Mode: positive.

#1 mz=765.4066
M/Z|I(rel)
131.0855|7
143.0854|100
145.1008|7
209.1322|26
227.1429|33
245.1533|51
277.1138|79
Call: Small ions: 145.1008 C11H13+, 143.0854 C11H11+, 131.0855 C10H11+. Formula: undetermined. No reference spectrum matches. Eluted at 4.5 min.

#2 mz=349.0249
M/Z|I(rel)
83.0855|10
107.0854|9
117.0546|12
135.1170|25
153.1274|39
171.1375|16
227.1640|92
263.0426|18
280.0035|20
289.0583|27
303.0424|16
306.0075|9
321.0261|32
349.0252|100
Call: Small ions: 135.1170 C10H15+, 117.0546 C5H9O3+, 107.0854 C8H11+, 83.0855 C6H11+. Formula: undetermined. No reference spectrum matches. Eluted at 4.2 min.

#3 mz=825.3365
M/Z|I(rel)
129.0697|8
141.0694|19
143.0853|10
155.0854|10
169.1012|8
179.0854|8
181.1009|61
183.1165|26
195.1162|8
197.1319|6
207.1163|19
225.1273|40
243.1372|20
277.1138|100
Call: Small ions: 169.1012 C13H13+, 155.0854 C12H11+, 143.0853 C11H11+, 141.0694 C11H9+, 129.0697 C10H9+. Formula: undetermined. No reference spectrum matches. Eluted at 4.5 min.

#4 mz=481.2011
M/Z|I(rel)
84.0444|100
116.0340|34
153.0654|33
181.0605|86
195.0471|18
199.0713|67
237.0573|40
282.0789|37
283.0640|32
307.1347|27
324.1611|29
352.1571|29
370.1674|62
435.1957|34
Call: Neutral losses: CH2O2 to 435.1957, C5H7NO3 to 352.1571. Small ions: 116.0340 C4H6NO3+, 84.0444 C4H6NO+. Tentative formulas, best first: C23H33N2O7S+ 0.20. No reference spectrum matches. Eluted at 4.5 min.

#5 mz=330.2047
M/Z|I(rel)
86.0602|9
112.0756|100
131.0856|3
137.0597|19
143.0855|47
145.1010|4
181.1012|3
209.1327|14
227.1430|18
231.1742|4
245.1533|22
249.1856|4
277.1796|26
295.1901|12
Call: Small ions: 143.0855 C11H11+, 112.0756 C6H10NO+, 86.0602 C4H8NO+. Tentative formulas, best first: C20H28NO3+ 0.27. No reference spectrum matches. Eluted at 4.4 min.

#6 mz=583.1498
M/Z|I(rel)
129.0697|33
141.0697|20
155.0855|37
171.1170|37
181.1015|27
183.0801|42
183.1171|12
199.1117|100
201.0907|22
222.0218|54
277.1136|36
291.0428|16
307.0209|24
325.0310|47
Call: Small ions: 171.1170 C13H15+, 155.0855 C12H11+, 141.0697 C11H9+, 129.0697 C10H9+. Formula: undetermined. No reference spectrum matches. Eluted at 4.5 min.

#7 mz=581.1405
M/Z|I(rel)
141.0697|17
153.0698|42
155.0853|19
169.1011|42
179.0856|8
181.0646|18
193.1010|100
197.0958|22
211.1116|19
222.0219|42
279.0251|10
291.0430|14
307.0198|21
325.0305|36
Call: Small ions: 169.1011 C13H13+, 155.0853 C12H11+, 141.0697 C11H9+. Tentative formulas, best first: C26H30O13P+ 0.19. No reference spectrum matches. Eluted at 4.4 min.

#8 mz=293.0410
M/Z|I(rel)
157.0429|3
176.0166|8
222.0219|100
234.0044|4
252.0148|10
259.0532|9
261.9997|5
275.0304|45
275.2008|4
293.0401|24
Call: Best ion formula, uncertain: C13H13N2O2S2+. This ion alone may not settle the call. Much of the strong signal is not assigned to this ion. Eluted at 4.4 min.

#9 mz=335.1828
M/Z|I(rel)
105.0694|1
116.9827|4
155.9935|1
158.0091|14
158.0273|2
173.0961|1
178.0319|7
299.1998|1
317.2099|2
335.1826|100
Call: Best ion formula, uncertain: C17H28NaO5+. The call may need more than this one scan. Eluted at 4.4 min.

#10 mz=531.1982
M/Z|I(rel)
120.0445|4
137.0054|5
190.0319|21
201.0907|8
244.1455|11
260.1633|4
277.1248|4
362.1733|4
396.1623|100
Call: Tentative formulas, best first: C27H35N2O5S2+ 0.17. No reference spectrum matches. Eluted at 4.2 min.

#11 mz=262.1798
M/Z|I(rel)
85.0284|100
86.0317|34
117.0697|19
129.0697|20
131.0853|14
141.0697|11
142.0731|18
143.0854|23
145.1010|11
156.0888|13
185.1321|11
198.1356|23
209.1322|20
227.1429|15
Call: Best ion formula, uncertain: C16H24NO2+. Confidence 0.81. Eluted at 4.2 min.
Annotated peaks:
227.1429 C16H19O+ (loss of H2O + NH3)
209.1322 C16H17+ (loss of 2 H2O + NH3)
185.1321 C14H17+ (loss of C2H7NO2)
145.1010 C11H13+ (loss of C5H11NO2)
143.0854 C11H11+ (loss of C5H13NO2)
141.0697 C11H9+ (loss of C5H15NO2)
131.0853 C10H11+ (loss of C6H13NO2)
129.0697 C10H9+ (loss of C6H15NO2)
117.0697 C9H9+ (loss of C7H15NO2)
85.0284 C4H5O2+ (loss of C12H19N)

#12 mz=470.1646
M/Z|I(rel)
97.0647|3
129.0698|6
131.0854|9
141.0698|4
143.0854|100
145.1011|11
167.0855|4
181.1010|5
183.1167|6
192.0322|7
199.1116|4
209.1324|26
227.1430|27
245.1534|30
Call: Tentative formulas, best first: C21H28NO11+ 0.71. If right, neutral C21H24O11, [M+NH4]+. Under C21H28NO11+: assigned ions: 245.1534 C16H21O2+, 227.1430 C16H19O+, 209.1324 C16H17+, 199.1116 C14H15O+, 183.1167 C14H15+, 181.1010 C14H13+, 145.1011 C11H13+, 143.0854 C11H11+, 141.0698 C11H9+, 131.0854 C10H11+, 129.0698 C10H9+. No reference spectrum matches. Eluted at 4.4 min.

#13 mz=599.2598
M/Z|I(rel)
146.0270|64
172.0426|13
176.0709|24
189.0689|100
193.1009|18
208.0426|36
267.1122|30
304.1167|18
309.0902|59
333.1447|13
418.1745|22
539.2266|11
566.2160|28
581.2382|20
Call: Formula: undetermined. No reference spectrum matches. Eluted at 4.5 min.

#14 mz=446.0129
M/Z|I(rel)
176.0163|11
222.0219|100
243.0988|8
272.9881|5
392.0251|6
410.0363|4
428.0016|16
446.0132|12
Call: Neutral losses: H2O to 428.0016. Tentative formulas, best first: C20H14Cl2N3O3S+ 0.30. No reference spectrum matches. Eluted at 4.4 min.

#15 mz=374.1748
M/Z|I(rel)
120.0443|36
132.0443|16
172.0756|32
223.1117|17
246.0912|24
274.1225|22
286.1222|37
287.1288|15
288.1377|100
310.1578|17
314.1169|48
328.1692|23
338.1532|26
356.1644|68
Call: Likely formula C24H23NO3 ([M+H]+, ion C24H24NO3+). Confidence 0.79. Eluted at 4.3 min.
Annotated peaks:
356.1644 C24H22NO2+ (loss of H2O)
338.1532 C24H20NO+ (loss of 2 H2O)
328.1692 C23H22NO+ (loss of CH2O2)
314.1169 C21H16NO2+ (loss of C3H8O)
310.1578 C23H20N+ (loss of CH2O2 + H2O)
288.1377 C20H18NO+ (loss of C4H6O2)
287.1288 C20H17NO+•
286.1222 C20H16NO+ (loss of C4H8O2)
274.1225 C19H16NO+ (loss of C5H8O2)
246.0912 C17H12NO+ (loss of C7H12O2)
223.1117 C16H15O+ (loss of C8H9NO2)
172.0756 C11H10NO+
132.0443 C8H6NO+
120.0443 C7H6NO+

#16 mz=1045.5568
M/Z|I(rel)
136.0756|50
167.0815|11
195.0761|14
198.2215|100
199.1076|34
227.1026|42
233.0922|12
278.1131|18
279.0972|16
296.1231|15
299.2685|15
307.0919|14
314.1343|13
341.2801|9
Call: [M+H]+ of C49H76N10O15; a weak lead is Bacillomycin D1, CC(C)CCCCCCCCCC1CC(=O)NC(CC(N)=O)C(=O)NC(Cc2ccc(O)cc2)C(=O)NC(CC(N)=O)C(=O)N2CCCC2C(=O)NC(CCC(=O)O)C(=O)NC(CO)C(=O)NC(C(C)O)C(=O)N1 or something close to it. Confidence 0.50. Eluted at 4.3 min.
Annotated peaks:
341.2801 C19H37N2O3+
307.0919 C14H15N2O6+
299.2685 C17H35N2O2+
296.1231 C13H18N3O5+
279.0972 C13H15N2O5+
278.1131 C13H16N3O4+
233.0922 C12H13N2O3+
227.1026 C10H15N2O4+
199.1076 C9H15N2O3+
198.2215 C13H28N+
195.0761 C9H11N2O3+
167.0815 C8H11N2O2+
136.0756 C8H10NO+

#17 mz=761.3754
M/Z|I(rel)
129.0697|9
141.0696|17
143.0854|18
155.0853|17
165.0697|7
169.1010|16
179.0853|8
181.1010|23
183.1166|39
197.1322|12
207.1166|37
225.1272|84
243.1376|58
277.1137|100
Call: Small ions: 169.1010 C13H13+, 155.0853 C12H11+, 143.0854 C11H11+, 141.0696 C11H9+, 129.0697 C10H9+. Formula: undetermined. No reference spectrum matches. Eluted at 4.5 min.

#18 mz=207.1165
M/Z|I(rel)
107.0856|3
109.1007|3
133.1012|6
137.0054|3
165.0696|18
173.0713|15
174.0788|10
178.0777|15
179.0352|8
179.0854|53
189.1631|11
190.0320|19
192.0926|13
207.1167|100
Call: Best ion formula, uncertain: C16H15+. Confidence 0.83. Eluted at 4.3 min.
Annotated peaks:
207.1167 C16H15+ precursor
192.0926 C15H12+•
179.0854 C14H11+ (loss of C2H4)
178.0777 C14H10+•
165.0696 C13H9+ (loss of C3H6)
107.0856 C8H11+ (loss of C8H4)

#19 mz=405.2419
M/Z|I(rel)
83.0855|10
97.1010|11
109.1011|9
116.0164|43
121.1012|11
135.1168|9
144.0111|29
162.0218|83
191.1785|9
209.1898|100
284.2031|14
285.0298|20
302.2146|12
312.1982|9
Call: Best ion formula, uncertain: C19H37N2O5S+. Confidence 0.69. Eluted at 4.5 min.
Possible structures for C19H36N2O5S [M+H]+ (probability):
CCCCCCCCCCCC(O)CC(=O)NC(CS)C(=O)NCC(=O)O (in silico) (16%)
not listed (84%)
Annotated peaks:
312.1982 C17H30NO2S+ (loss of C2H7NO3)
302.2146 C16H32NO2S+ (loss of C3H5NO3)
284.2031 C16H30NOS+ (loss of C3H7NO4)
209.1898 C14H25O+ (loss of C5H12N2O4S)
191.1785 C14H23+
162.0218 C5H8NO3S+
144.0111 C5H6NO2S+
135.1168 C10H15+
121.1012 C9H13+
116.0164 C4H6NOS+
109.1011 C8H13+
97.1010 C7H13+
83.0855 C6H11+

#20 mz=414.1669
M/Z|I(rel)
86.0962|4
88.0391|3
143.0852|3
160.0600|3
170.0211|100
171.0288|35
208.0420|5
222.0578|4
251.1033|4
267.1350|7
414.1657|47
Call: Best ion formula, uncertain: C24H25NNaO4+. Confidence 0.67. Eluted at 4.3 min.
Annotated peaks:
414.1657 C24H25NNaO4+ precursor
267.1350 C16H20NaO2+ (loss of C8H5NO2)
171.0288 C8H6NNaO2+•
170.0211 C8H5NNaO2+
86.0962 C5H12N+

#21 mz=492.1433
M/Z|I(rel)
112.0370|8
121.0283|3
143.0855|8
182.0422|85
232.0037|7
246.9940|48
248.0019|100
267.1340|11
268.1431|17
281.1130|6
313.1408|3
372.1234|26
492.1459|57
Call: Small ions: 143.0855 C11H11+. Tentative formulas, best first: C22H26N3O8S+ 0.26. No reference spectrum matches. Eluted at 4.4 min.

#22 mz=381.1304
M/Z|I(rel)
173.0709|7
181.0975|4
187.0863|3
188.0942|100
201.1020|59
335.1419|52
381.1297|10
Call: Tentative formulas, best first: C18H25N2O3S2+ 0.54. If right, neutral C18H24N2O3S2, [M+H]+. Under C18H25N2O3S2+: fragment formulas: 335.1419 C17H23N2O3S+, 201.1020 C12H13N2O+, 173.0709 C10H9N2O+. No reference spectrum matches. Eluted at 4.4 min.

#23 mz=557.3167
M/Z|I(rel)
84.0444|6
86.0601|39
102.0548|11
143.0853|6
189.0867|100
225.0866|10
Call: Small ions: 143.0853 C11H11+, 102.0548 C4H8NO2+, 86.0601 C4H8NO+, 84.0444 C4H6NO+. Tentative formulas, best first: C26H45N4O9+ 0.11. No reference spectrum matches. Eluted at 4.3 min.

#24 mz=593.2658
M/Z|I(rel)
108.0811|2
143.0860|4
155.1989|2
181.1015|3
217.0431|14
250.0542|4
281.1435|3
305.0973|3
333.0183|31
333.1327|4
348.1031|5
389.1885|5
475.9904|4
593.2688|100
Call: Small ions: 143.0860 C11H11+, 108.0811 C7H10N+. Formula: undetermined. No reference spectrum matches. Eluted at 4.4 min.

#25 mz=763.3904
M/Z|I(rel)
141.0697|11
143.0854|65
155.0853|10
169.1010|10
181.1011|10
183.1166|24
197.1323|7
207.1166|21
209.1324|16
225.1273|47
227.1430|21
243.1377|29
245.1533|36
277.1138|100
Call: Small ions: 169.1010 C13H13+, 155.0853 C12H11+, 143.0854 C11H11+, 141.0697 C11H9+. Formula: undetermined. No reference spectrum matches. Eluted at 4.5 min.

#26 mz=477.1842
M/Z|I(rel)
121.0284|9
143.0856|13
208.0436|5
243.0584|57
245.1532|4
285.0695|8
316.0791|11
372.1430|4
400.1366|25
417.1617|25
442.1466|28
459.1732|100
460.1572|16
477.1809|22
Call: Neutral losses: NH3 to 460.1572, H2O to 459.1732, H2O + NH3 to 442.1466, C2H4O2 to 417.1617. Tentative formulas, best first: C27H29N2O4S+ 0.58; C18H29N4O11+ 0.13. If right, neutral C27H28N2O4S, [M+H]+. Under C27H29N2O4S+: assigned ions: 460.1572 C27H26NO4S+, 459.1732 C27H27N2O3S+, 442.1466 C27H24NO3S+, 417.1617 C25H25N2O2S+, 400.1366 C25H22NO2S+, 316.0791 C20H14NOS+, 285.0695 C15H13N2O2S+, 243.0584 C13H11N2OS+, 208.0436 C10H10NO2S+, 143.0856 C11H11+, 121.0284 C7H5O2+. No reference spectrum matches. Eluted at 4.5 min.

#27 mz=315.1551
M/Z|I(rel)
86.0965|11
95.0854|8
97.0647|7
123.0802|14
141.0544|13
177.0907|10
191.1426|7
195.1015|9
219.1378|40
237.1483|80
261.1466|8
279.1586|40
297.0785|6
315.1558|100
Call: Small ions: 97.0647 C6H9O+, 95.0854 C7H11+, 86.0965 C5H12N+. Formula: undetermined. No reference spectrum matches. Eluted at 4.2 min.

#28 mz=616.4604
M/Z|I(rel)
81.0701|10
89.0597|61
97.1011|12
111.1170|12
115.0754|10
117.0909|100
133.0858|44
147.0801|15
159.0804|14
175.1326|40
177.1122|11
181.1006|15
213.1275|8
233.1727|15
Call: Likely PPG (10), CC(O)COC(C)COC(C)COC(C)COC(C)COC(C)COC(C)COC(C)COC(C)COC(C)CO or a close isomer (C30H62O11, [M+NH4]+). Confidence 0.85. Eluted at 4.4 min.
Possible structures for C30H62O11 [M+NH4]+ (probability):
PPG (10), CC(O)COC(C)COC(C)COC(C)COC(C)COC(C)COC(C)COC(C)COC(C)COC(C)CO (45%)
CC(O)COC(C)COC(C)COC(C)COC(C)COCC(C)OCC(C)OCC(C)OCC(C)OCC(C)O (5%)
not listed (50%)
Annotated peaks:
213.1275 C15H17O+
181.1006 C14H13+
177.1122 C8H17O4+
175.1326 C9H19O3+
159.0804 C11H11O+
147.0801 C10H11O+
133.0858 C6H13O3+
117.0909 C6H13O2+
115.0754 C6H11O2+
111.1170 C8H15+
97.1011 C7H13+
89.0597 C4H9O2+
81.0701 C6H9+

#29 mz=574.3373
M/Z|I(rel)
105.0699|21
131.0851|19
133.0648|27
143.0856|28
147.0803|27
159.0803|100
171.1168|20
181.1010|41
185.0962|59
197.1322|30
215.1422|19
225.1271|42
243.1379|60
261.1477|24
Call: Likely formula C32H44O8 ([M+NH4]+, ion C32H48NO8+). Confidence 0.76. Eluted at 4.5 min.
Annotated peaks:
261.1477 C16H21O3+
243.1379 C16H19O2+
225.1271 C16H17O+
215.1422 C15H19O+
197.1322 C15H17+
185.0962 C13H13O+
181.1010 C14H13+
171.1168 C13H15+
159.0803 C11H11O+
147.0803 C10H11O+
143.0856 C11H11+
133.0648 C9H9O+
131.0851 C10H11+
105.0699 C8H9+

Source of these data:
Sample origin: Pseudomonas
Instrument: Q Exactive
Fraction: 7
Project: Fractions Pseudomonas
Tags: Bioactivity guided fractionation
Repository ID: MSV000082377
